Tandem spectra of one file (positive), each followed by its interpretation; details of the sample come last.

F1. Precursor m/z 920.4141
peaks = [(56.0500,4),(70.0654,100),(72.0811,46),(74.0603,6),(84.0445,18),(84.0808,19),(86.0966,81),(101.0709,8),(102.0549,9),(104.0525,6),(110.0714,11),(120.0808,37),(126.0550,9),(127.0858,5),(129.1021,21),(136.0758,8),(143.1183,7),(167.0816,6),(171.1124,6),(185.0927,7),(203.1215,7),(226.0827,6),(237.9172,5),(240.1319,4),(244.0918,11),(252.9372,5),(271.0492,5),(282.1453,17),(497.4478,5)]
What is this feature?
Low-mass fragments fit 167.0816 C8H11N2O2+, 143.1183 C7H15N2O+, 136.0758 C8H10NO+, 126.0550 C6H8NO2+, 120.0808 C8H10N+, 110.0714 C5H8N3+, 102.0549 C4H8NO2+, 101.0709 C4H9N2O+, 86.0966 C5H12N+, 84.0808 C5H10N+, 84.0445 C4H6NO+, 74.0603 C3H8NO+, 72.0811 C4H10N+, 70.0654 C4H8N+. Possible markers: 120.0808 (phenylalanine immonium), 86.0966 (leucine or isoleucine immonium), 84.0808 (lysine or pipecolate immonium). It comes off at 196 s.

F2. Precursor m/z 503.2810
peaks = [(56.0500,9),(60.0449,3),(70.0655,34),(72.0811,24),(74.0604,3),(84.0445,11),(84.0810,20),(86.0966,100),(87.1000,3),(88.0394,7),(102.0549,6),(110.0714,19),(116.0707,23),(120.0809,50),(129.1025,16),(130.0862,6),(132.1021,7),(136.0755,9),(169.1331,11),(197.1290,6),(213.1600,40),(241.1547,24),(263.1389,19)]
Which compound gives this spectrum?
Low-mass fragments fit 136.0755 C8H10NO+, 132.1021 C6H14NO2+, 130.0862 C6H12NO2+, 129.1025 C6H13N2O+, 120.0809 C8H10N+, 116.0707 C5H10NO2+, 110.0714 C5H8N3+, 102.0549 C4H8NO2+, 88.0394 C3H6NO2+, 86.0966 C5H12N+, 84.0810 C5H10N+, 84.0445 C4H6NO+, 72.0811 C4H10N+, 70.0655 C4H8N+, 56.0500 C3H6N+. Possible markers: 120.0809 (phenylalanine immonium), 110.0714 (histidine immonium), 86.0966 (leucine or isoleucine immonium). Ranked ion formulas (unconfirmed): C20H43N2O12+ 0.10. It comes off at 220 s.

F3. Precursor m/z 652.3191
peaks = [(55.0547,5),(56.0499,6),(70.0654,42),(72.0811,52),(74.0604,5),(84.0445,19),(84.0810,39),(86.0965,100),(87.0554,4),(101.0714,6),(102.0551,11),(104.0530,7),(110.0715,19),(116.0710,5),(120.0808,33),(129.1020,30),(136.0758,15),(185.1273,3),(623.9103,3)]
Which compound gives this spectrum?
Low-mass fragments fit 136.0758 C8H10NO+, 120.0808 C8H10N+, 110.0715 C5H8N3+, 102.0551 C4H8NO2+, 101.0714 C4H9N2O+, 86.0965 C5H12N+, 84.0810 C5H10N+, 84.0445 C4H6NO+, 72.0811 C4H10N+, 70.0654 C4H8N+, 56.0499 C3H6N+, 55.0547 C4H7+. Possible markers: 136.0758 (tyrosine immonium), 120.0808 (phenylalanine immonium), 110.0715 (histidine immonium). It comes off at 257 s.

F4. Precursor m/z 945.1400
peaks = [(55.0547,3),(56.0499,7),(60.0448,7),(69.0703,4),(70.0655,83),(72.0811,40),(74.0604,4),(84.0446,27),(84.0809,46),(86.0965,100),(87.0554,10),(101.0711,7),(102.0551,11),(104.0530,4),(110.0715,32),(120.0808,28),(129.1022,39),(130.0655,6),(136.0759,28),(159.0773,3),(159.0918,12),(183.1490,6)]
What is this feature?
Low-mass fragments fit 159.0918 C10H11N2+, 136.0759 C8H10NO+, 130.0655 C9H8N+, 129.1022 C6H13N2O+, 120.0808 C8H10N+, 110.0715 C5H8N3+, 102.0551 C4H8NO2+, 101.0711 C4H9N2O+, 87.0554 C3H7N2O+, 86.0965 C5H12N+, 84.0809 C5H10N+, 84.0446 C4H6NO+, 72.0811 C4H10N+, 70.0655 C4H8N+, 60.0448 C2H6NO+, 56.0499 C3H6N+. Possible markers: 136.0759 (tyrosine immonium), 120.0808 (phenylalanine immonium), 110.0715 (histidine immonium). It comes off at 265 s.

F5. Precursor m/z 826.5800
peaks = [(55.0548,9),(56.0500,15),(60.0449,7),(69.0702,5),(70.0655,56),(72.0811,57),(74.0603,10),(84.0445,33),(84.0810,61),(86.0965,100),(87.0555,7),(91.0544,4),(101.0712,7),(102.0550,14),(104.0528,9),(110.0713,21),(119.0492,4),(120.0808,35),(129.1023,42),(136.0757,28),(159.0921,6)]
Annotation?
Low-mass fragments fit 159.0921 C10H11N2+, 136.0757 C8H10NO+, 129.1023 C6H13N2O+, 120.0808 C8H10N+, 110.0713 C5H8N3+, 102.0550 C4H8NO2+, 101.0712 C4H9N2O+, 87.0555 C3H7N2O+, 86.0965 C5H12N+, 84.0810 C5H10N+, 84.0445 C4H6NO+, 74.0603 C3H8NO+, 72.0811 C4H10N+, 70.0655 C4H8N+, 60.0449 C2H6NO+, 56.0500 C3H6N+, 55.0548 C4H7+. Possible markers: 136.0757 (tyrosine immonium), 120.0808 (phenylalanine immonium), 110.0713 (histidine immonium). It comes off at 275 s.

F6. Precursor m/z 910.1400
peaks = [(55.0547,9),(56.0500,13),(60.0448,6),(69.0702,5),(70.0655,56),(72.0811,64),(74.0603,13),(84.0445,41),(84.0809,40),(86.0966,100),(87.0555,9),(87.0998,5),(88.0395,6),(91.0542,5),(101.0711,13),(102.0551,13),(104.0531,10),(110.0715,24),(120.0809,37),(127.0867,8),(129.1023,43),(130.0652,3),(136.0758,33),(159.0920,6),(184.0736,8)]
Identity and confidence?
Low-mass fragments fit 159.0920 C10H11N2+, 136.0758 C8H10NO+, 129.1023 C6H13N2O+, 127.0867 C6H11N2O+, 120.0809 C8H10N+, 110.0715 C5H8N3+, 102.0551 C4H8NO2+, 101.0711 C4H9N2O+, 91.0542 C7H7+, 88.0395 C3H6NO2+, 87.0555 C3H7N2O+, 86.0966 C5H12N+, 84.0809 C5H10N+, 84.0445 C4H6NO+, 74.0603 C3H8NO+, 72.0811 C4H10N+, 70.0655 C4H8N+, 69.0702 C5H9+, 60.0448 C2H6NO+, 56.0500 C3H6N+, 55.0547 C4H7+. Possible markers: 136.0758 (tyrosine immonium), 120.0809 (phenylalanine immonium), 110.0715 (histidine immonium). It comes off at 277 s.

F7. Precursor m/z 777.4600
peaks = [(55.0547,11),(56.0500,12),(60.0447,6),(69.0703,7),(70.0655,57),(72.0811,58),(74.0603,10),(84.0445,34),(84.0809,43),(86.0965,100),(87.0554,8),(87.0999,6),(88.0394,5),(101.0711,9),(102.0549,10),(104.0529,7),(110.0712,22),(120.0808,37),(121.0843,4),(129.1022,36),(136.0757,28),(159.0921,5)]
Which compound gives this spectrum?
Low-mass fragments fit 159.0921 C10H11N2+, 136.0757 C8H10NO+, 129.1022 C6H13N2O+, 120.0808 C8H10N+, 110.0712 C5H8N3+, 102.0549 C4H8NO2+, 101.0711 C4H9N2O+, 88.0394 C3H6NO2+, 87.0554 C3H7N2O+, 86.0965 C5H12N+, 84.0809 C5H10N+, 84.0445 C4H6NO+, 74.0603 C3H8NO+, 72.0811 C4H10N+, 70.0655 C4H8N+, 69.0703 C5H9+, 60.0447 C2H6NO+, 56.0500 C3H6N+, 55.0547 C4H7+. Possible markers: 136.0757 (tyrosine immonium), 120.0808 (phenylalanine immonium), 110.0712 (histidine immonium). It comes off at 278 s.

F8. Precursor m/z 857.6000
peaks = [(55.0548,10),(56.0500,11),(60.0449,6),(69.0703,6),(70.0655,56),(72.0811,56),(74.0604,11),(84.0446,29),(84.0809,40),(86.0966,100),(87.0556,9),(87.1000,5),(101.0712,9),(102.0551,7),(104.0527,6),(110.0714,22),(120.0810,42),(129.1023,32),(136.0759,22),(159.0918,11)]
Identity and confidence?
Low-mass fragments fit 159.0918 C10H11N2+, 136.0759 C8H10NO+, 129.1023 C6H13N2O+, 120.0810 C8H10N+, 110.0714 C5H8N3+, 102.0551 C4H8NO2+, 101.0712 C4H9N2O+, 87.0556 C3H7N2O+, 86.0966 C5H12N+, 84.0809 C5H10N+, 84.0446 C4H6NO+, 74.0604 C3H8NO+, 72.0811 C4H10N+, 70.0655 C4H8N+, 69.0703 C5H9+, 60.0449 C2H6NO+, 56.0500 C3H6N+, 55.0548 C4H7+. Possible markers: 136.0759 (tyrosine immonium), 120.0810 (phenylalanine immonium), 110.0714 (histidine immonium). It comes off at 290 s.

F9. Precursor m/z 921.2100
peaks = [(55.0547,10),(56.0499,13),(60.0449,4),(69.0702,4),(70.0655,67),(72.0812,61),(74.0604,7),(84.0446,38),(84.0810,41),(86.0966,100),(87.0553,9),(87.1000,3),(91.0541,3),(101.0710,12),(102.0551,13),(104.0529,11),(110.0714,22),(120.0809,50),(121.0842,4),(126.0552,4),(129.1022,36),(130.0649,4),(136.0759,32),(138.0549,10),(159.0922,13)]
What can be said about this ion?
Low-mass fragments fit 159.0922 C10H11N2+, 138.0549 C7H8NO2+, 136.0759 C8H10NO+, 129.1022 C6H13N2O+, 120.0809 C8H10N+, 110.0714 C5H8N3+, 102.0551 C4H8NO2+, 101.0710 C4H9N2O+, 87.0553 C3H7N2O+, 86.0966 C5H12N+, 84.0810 C5H10N+, 84.0446 C4H6NO+, 74.0604 C3H8NO+, 72.0812 C4H10N+, 70.0655 C4H8N+, 56.0499 C3H6N+, 55.0547 C4H7+. Possible markers: 136.0759 (tyrosine immonium), 120.0809 (phenylalanine immonium), 110.0714 (histidine immonium). It comes off at 305 s.

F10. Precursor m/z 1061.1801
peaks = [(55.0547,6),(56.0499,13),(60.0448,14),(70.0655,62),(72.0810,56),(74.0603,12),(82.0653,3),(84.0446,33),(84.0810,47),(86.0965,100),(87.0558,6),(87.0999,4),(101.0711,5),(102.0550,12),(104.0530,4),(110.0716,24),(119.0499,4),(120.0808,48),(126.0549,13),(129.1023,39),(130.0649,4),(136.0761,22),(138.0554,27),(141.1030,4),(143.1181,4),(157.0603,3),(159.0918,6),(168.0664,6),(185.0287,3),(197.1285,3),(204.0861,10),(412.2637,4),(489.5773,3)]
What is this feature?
Low-mass fragments fit 159.0918 C10H11N2+, 138.0554 C7H8NO2+, 136.0761 C8H10NO+, 129.1023 C6H13N2O+, 126.0549 C6H8NO2+, 120.0808 C8H10N+, 110.0716 C5H8N3+, 102.0550 C4H8NO2+, 101.0711 C4H9N2O+, 87.0558 C3H7N2O+, 86.0965 C5H12N+, 84.0810 C5H10N+, 84.0446 C4H6NO+, 74.0603 C3H8NO+, 72.0810 C4H10N+, 70.0655 C4H8N+, 60.0448 C2H6NO+, 56.0499 C3H6N+, 55.0547 C4H7+. Possible markers: 136.0761 (tyrosine immonium), 120.0808 (phenylalanine immonium), 110.0716 (histidine immonium). It comes off at 307 s.

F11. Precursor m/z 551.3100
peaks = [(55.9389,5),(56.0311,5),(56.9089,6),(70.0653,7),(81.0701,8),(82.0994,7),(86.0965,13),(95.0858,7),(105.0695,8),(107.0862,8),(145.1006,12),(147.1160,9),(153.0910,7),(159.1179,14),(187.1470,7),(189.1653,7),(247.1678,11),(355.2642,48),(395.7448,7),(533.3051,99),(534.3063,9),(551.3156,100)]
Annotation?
Low-mass fragments fit 107.0862 C8H11+, 105.0695 C8H9+, 95.0858 C7H11+, 86.0965 C5H12N+, 81.0701 C6H9+, 70.0653 C4H8N+. It comes off at 310 s.

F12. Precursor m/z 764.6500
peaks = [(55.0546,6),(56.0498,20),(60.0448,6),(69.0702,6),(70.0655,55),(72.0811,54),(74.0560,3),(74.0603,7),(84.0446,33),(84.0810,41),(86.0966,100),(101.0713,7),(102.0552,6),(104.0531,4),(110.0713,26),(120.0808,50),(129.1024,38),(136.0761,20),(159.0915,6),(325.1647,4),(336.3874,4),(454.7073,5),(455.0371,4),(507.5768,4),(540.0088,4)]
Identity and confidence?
Low-mass fragments fit 159.0915 C10H11N2+, 136.0761 C8H10NO+, 129.1024 C6H13N2O+, 120.0808 C8H10N+, 110.0713 C5H8N3+, 102.0552 C4H8NO2+, 101.0713 C4H9N2O+, 86.0966 C5H12N+, 84.0810 C5H10N+, 84.0446 C4H6NO+, 74.0603 C3H8NO+, 72.0811 C4H10N+, 70.0655 C4H8N+, 69.0702 C5H9+, 60.0448 C2H6NO+, 56.0498 C3H6N+, 55.0546 C4H7+. Possible markers: 136.0761 (tyrosine immonium), 120.0808 (phenylalanine immonium), 110.0713 (histidine immonium). It comes off at 333 s.

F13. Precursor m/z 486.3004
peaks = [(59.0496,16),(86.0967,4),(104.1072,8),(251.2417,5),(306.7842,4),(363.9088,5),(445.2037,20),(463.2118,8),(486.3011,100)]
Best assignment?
Low-mass fragments fit 104.1072 C5H14NO+, 86.0967 C5H12N+, 59.0496 C3H7O+. Possible markers: 104.1072 (choline), 86.0967 (leucine or isoleucine immonium). It comes off at 335 s.

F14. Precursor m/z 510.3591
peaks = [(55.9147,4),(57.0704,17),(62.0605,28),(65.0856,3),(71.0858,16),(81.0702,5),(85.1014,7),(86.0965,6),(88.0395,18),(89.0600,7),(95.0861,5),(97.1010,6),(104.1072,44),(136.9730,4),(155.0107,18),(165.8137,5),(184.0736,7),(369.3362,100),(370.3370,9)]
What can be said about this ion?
Low-mass fragments fit 104.1072 C5H14NO+, 97.1010 C7H13+, 89.0600 C4H9O2+, 88.0395 C3H6NO2+, 86.0965 C5H12N+, 85.1014 C6H13+, 81.0702 C6H9+, 71.0858 C5H11+, 62.0605 C2H8NO+, 57.0704 C4H9+. Possible markers: 104.1072 (choline). Ranked ion formulas (unconfirmed): C32H48NO4+ 0.24; C29H52NO4S+ 0.09. It comes off at 446 s.

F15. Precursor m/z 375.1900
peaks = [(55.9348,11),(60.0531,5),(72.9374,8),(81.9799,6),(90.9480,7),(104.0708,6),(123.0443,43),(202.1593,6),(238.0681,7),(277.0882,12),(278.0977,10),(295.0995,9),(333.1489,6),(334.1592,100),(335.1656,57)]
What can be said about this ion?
Low-mass fragments fit 123.0443 C7H7O2+, 104.0708 C4H10NO2+. It comes off at 480 s.

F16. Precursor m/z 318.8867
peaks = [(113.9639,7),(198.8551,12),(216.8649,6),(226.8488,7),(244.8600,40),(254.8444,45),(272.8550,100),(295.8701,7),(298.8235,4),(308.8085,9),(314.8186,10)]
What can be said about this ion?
Likely inorganic or metal-containing ion. It comes off at 721 s.

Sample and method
Organism or sample type: Mus musculus
MS platform: Q Exactive
This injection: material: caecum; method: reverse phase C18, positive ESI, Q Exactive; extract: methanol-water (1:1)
Title: ABX 3D Mouse Plates 1-16
